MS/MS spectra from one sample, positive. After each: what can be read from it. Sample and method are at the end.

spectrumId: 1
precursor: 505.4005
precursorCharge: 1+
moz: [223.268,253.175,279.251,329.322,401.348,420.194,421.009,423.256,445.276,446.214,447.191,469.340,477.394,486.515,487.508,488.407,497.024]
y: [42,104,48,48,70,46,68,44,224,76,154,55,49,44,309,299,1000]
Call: Reads as siloxane background ion. This scan alone may not settle the call. tR 26.2 min.

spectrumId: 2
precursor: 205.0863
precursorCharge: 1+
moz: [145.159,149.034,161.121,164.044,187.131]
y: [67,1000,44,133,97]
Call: Best ion formula, uncertain: C12H13O3+. This scan alone may not settle the call. Some main peaks are unassigned, so the spectrum may be mixed. tR 26.3 min.

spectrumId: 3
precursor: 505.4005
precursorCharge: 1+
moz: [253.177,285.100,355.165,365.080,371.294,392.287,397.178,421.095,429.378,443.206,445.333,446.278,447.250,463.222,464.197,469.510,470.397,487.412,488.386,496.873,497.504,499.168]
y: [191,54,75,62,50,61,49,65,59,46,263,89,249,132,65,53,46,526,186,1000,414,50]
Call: Best ion formula, uncertain: C30H53N2O4+. This scan alone may not settle the call. Some main peaks are unassigned, so the spectrum may be mixed. tR 26.5 min.

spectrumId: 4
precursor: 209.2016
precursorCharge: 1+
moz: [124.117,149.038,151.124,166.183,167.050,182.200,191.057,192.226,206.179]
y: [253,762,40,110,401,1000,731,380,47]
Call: The ion is C13H25N2+. This scan alone may not settle the call. tR 26.7 min.

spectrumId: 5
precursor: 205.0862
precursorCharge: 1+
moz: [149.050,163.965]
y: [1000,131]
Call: The ion is C12H13O3+. This scan alone may not settle the call. Some main peaks are unassigned, so the spectrum may be mixed. tR 26.8 min.

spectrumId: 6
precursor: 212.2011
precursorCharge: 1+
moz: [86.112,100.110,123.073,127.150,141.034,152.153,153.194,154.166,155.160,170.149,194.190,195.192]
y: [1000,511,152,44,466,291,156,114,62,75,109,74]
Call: The ion is C13H26NO+. This scan alone may not settle the call. Some main peaks are unassigned, so the spectrum may be mixed. tR 26.8 min.

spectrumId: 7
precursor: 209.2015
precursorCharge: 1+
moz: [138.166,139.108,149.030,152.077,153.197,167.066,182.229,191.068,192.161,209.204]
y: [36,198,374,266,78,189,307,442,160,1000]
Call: The ion is C13H25N2+. This scan alone may not settle the call. tR 27.1 min.

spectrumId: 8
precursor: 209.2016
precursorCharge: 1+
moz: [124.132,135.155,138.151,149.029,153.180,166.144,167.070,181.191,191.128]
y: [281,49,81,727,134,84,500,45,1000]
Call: The ion is C13H25N2+. This scan alone may not settle the call. tR 27.6 min.

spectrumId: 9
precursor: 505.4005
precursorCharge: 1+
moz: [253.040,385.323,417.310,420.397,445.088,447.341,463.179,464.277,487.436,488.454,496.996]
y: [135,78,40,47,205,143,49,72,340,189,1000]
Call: Best ion formula, uncertain: C30H53N2O4+. This scan alone may not settle the call. tR 27.8 min.

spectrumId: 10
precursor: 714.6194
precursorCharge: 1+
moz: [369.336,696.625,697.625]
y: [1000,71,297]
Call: Best ion formula, uncertain: C49H80NO2+. This scan alone may not settle the call. tR 27.8 min.

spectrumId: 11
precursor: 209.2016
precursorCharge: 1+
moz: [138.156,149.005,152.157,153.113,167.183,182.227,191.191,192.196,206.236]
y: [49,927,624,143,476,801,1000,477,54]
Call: The ion is C13H25N2+. This scan alone may not settle the call. tR 27.9 min.

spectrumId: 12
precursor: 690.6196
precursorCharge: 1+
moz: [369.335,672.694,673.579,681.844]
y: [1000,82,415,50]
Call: Best ion formula, uncertain: C47H80NO2+. This scan alone may not settle the call. Some main peaks are unassigned, so the spectrum may be mixed. tR 28.0 min.

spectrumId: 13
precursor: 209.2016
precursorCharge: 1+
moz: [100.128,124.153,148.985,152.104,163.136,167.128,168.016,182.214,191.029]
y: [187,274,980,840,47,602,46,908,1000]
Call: The ion is C13H25N2+. This scan alone may not settle the call. tR 28.3 min.

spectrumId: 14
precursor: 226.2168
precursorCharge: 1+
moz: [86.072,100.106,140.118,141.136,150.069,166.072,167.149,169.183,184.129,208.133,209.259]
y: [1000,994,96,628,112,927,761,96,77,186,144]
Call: Best ion formula, uncertain: C14H28NO+. This scan alone may not settle the call. tR 28.4 min.

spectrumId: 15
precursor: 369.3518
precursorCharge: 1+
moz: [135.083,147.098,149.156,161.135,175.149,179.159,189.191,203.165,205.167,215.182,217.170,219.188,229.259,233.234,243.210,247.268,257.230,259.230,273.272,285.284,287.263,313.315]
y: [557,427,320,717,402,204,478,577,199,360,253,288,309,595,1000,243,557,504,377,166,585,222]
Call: Best ion formula, uncertain: C27H45+. This scan alone may not settle the call. Some main peaks are unassigned, so the spectrum may be mixed. tR 28.4 min.

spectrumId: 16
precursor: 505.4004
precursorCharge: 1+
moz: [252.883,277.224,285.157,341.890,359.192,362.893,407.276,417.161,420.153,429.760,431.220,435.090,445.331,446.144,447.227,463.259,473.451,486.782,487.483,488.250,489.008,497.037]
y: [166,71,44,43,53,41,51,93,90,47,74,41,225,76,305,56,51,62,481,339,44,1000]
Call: Best ion formula, uncertain: C30H53N2O4+. This scan alone may not settle the call. tR 28.4 min.

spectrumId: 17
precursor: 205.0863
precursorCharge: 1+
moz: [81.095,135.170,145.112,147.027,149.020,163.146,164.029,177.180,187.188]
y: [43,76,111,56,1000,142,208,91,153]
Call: The ion is C12H13O3+. This scan alone may not settle the call. Some main peaks are unassigned, so the spectrum may be mixed. tR 28.9 min.

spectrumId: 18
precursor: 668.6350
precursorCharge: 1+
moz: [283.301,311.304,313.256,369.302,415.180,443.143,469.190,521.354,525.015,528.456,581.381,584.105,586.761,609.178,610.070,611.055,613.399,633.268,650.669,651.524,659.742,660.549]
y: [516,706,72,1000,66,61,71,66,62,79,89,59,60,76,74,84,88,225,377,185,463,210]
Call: The ion is C45H82NO2+. This scan alone may not settle the call. tR 29.0 min.

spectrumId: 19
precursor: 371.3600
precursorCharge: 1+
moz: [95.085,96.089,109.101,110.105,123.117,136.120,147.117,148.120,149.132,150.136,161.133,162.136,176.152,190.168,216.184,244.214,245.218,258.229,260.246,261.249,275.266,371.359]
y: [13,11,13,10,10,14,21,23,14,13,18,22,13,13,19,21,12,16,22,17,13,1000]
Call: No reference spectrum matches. No confident formula. Fragments with one fitting formula: 161.133 C12H17+, 147.117 C11H15+, 123.117 C9H15+, 109.101 C8H13+, 95.085 C7H11+. tR 29.0 min.

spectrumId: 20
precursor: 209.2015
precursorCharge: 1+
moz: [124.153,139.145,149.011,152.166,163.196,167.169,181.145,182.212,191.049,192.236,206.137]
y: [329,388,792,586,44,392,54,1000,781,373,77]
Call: The ion is C13H25N2+. This scan alone may not settle the call. tR 29.0 min.

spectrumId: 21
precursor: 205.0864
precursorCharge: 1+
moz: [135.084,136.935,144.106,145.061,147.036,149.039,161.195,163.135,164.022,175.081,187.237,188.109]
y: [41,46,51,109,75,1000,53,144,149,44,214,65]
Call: Best ion formula, uncertain: C12H13O3+. tR 29.2 min.

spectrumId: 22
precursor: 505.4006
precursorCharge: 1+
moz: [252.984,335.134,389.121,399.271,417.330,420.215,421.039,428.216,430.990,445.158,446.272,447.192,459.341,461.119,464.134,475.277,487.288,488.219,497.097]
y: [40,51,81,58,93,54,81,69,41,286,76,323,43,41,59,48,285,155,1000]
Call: Best ion formula, uncertain: C30H53N2O4+. This scan alone may not settle the call. Some main peaks are unassigned, so the spectrum may be mixed. tR 29.5 min.

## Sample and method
Organism: Homo sapiens
Instrument: LTQ Velos ETD
This injection: material: cerebrospinal fluid; clinical group: reference population (no known metabolic disease); method: lipidomics LC-MS/MS positive mode
Data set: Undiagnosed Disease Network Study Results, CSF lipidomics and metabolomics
